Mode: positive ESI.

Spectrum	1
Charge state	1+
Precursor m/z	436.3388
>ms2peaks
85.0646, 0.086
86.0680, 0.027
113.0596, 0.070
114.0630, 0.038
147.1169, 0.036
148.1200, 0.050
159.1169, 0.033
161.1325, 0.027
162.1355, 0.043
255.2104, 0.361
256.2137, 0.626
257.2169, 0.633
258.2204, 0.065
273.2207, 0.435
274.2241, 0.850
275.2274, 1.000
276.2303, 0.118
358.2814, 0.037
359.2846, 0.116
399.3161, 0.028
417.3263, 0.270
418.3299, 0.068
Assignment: Low-mass fragments fit 113.0596 C6H9O2+, 85.0646 C5H9O+. No confident formula. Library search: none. It comes off at 7.7 min.

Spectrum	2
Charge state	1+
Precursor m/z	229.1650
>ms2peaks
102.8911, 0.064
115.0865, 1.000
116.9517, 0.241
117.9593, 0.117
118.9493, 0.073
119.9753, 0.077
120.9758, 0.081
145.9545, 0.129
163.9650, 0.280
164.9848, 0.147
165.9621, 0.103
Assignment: The ion is C10H21N4O2+. It comes off at 7.7 min.

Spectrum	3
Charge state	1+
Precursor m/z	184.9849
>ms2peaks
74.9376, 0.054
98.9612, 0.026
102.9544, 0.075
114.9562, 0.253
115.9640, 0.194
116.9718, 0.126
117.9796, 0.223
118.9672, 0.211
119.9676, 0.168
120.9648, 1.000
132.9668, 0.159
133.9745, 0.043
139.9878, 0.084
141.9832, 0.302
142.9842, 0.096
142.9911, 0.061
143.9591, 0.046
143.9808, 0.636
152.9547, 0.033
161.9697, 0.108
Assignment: Reads as inorganic or metal-containing ion. Estimated probability 0.80. It comes off at 7.8 min.

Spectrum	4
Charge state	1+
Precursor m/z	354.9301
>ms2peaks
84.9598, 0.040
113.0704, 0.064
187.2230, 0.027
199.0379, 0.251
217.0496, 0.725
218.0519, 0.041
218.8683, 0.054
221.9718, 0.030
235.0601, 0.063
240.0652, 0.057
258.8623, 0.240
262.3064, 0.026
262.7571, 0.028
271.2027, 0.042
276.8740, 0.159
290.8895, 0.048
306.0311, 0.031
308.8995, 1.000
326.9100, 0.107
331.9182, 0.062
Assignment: Reads as inorganic or metal-containing ion. A better scan would help confirm this. Estimated probability 0.78. It comes off at 7.8 min.

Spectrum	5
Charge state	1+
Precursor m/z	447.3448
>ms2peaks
71.0855, 0.024
96.9825, 0.027
99.0441, 0.052 [C5H7O2+]
109.1008, 0.029
119.0189, 0.027
127.0388, 0.048 [C6H7O3+]
145.1016, 0.045 [C11H13+]
147.1164, 0.107 [C11H15+]
159.1165, 0.044 [C12H15+]
161.1324, 0.119 [C12H17+]
162.1376, 0.035
193.0870, 0.027
253.1944, 0.127
254.1975, 0.200
255.2107, 0.739 [C19H27+]
269.1899, 0.054
271.2055, 0.319 [C19H27O+]
272.2088, 0.598
273.2204, 1.000 [C19H29O+]
287.2003, 0.048 [C19H27O2+]
373.6748, 0.039
406.8531, 0.038
Assignment: Ion C28H47O4+, likely [M+H]+ of C28H46O4; structure open. Estimated probability 0.89. It comes off at 7.8 min.

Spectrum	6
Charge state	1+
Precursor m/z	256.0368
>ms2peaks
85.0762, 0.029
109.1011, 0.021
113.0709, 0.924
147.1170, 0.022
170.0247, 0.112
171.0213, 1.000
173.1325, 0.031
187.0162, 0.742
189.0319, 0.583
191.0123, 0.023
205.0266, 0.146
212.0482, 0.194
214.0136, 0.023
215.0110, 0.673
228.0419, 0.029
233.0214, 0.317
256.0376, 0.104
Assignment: Losses from the precursor: CO2 to 212.0482. Low-mass fragments fit 113.0709 C5H9N2O+. No confident formula. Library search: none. It comes off at 7.8 min.

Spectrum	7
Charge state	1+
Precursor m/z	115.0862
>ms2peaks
56.0498, 0.027 [C3H6N+ (loss of C2H5NO)]
58.0654, 0.218 [C3H8N+ (loss of C2H3NO)]
87.0916, 0.140 [C4H11N2+ (loss of CO)]
115.0865, 1.000 [C5H11N2O+ (precursor)]
Assignment: Ion C5H11N2O+, likely [M+H]+ of C5H10N2O; structure open. Estimated probability 0.90. It comes off at 7.8 min.
Ranked candidates for C5H10N2O [M+H]+: 1,3-Dimethyl-2-imidazolidinone, CN1CCN(C)C1=O: 0.34; 1-methylpiperazin-2-one, CN1CCNCC1=O: 0.07; not listed: 0.59

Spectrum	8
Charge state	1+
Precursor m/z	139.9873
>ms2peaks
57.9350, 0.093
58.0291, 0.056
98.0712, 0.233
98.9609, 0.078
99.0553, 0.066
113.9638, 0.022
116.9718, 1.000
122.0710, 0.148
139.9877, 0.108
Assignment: Reads as inorganic or metal-containing ion. A better scan would help confirm this. Estimated probability 0.78. It comes off at 7.8 min.

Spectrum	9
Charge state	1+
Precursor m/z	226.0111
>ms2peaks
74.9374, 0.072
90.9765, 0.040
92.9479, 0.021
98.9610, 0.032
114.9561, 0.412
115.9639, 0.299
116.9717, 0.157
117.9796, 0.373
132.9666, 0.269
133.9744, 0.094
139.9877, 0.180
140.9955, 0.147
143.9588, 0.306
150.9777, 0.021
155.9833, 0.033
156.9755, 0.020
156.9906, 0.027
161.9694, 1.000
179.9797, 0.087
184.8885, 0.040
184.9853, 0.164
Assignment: Reads as inorganic or metal-containing ion. Estimated probability 0.80. It comes off at 7.9 min.

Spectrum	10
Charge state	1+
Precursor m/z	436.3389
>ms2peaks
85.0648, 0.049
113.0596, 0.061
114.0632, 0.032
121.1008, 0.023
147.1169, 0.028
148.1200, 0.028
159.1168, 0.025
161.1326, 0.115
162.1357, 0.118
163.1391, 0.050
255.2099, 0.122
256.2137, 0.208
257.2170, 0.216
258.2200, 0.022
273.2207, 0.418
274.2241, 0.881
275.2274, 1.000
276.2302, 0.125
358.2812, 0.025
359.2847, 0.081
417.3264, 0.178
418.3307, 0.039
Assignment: Low-mass fragments fit 161.1326 C12H17+, 113.0596 C6H9O2+. No confident formula. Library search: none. It comes off at 7.9 min.

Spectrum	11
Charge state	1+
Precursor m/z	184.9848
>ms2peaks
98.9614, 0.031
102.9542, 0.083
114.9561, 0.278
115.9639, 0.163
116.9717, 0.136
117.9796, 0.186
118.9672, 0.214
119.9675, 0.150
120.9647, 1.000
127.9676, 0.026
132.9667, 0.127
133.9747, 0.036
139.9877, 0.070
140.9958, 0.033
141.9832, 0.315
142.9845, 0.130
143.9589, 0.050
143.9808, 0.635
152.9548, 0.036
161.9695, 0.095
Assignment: Reads as inorganic or metal-containing ion. Estimated probability 0.80. It comes off at 7.9 min.

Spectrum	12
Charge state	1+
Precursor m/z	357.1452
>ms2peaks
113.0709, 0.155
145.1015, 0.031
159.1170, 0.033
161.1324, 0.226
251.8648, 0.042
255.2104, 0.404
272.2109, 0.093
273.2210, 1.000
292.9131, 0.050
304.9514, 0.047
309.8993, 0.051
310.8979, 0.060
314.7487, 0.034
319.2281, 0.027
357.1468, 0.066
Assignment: Low-mass fragments fit 161.1324 C12H17+, 113.0709 C5H9N2O+. No confident formula. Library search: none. It comes off at 7.9 min.

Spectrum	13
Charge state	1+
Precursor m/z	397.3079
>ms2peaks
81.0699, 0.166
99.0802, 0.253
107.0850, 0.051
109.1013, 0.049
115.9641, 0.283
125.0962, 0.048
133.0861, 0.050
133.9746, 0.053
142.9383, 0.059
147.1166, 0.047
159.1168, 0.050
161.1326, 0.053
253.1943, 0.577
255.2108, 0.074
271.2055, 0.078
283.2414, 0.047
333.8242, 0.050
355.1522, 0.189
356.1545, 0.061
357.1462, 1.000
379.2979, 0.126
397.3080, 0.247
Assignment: The ion is C27H41O2+. A better scan would help confirm this. It comes off at 7.9 min.

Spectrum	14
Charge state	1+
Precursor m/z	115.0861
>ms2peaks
56.0498, 0.030 [C3H6N+ (loss of C2H5NO)]
58.0654, 0.222 [C3H8N+ (loss of C2H3NO)]
87.0916, 0.140 [C4H11N2+ (loss of CO)]
115.0865, 1.000 [C5H11N2O+ (precursor)]
Assignment: Ion C5H11N2O+, likely [M+H]+ of C5H10N2O; structure open. Estimated probability 0.90. It comes off at 7.9 min.
Ranked candidates for C5H10N2O [M+H]+: 1,3-Dimethyl-2-imidazolidinone, CN1CCN(C)C1=O: 0.34; 1-methylpiperazin-2-one, CN1CCNCC1=O: 0.07; not listed: 0.59

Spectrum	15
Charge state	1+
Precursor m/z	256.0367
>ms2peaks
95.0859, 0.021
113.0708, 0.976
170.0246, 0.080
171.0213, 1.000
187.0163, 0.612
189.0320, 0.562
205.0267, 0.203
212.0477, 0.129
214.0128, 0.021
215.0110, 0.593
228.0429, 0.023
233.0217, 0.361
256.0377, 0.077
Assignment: Losses from the precursor: CO2 to 212.0477. Low-mass fragments fit 113.0708 C5H9N2O+. No confident formula. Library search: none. It comes off at 7.9 min.

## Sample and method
Species: Ovis aries
MS platform: Q Exactive
Material: feces
Extract: 50% methanol
Method: LC-MS/MS, Q Exactive, DDA
Title: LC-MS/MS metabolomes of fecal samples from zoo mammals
